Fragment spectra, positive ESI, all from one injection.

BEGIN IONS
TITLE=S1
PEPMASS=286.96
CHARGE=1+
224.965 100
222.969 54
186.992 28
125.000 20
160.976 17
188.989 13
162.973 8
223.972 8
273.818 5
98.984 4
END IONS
Reads as inorganic or metal-containing ion. Estimated probability 0.80. Elutes at 14.5 min.

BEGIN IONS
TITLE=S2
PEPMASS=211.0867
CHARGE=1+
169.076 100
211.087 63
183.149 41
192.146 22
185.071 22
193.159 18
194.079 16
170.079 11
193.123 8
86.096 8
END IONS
Small ions: 169.076 C11H9N2+. No formula scored well. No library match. Elutes at 14.6 min.

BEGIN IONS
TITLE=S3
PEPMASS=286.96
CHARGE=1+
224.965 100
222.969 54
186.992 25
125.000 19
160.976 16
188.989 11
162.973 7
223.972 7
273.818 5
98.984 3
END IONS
Reads as inorganic or metal-containing ion. Estimated probability 0.80. Elutes at 14.6 min.

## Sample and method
Species named by the depositors: Bacteria
Acquired on: LTQ Orbitrap
Strain: isolate KP077
Method: LTQ Orbitrap positive mode
Material: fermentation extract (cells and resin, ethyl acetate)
Medium: ISP-2 broth with sea salt
Dataset: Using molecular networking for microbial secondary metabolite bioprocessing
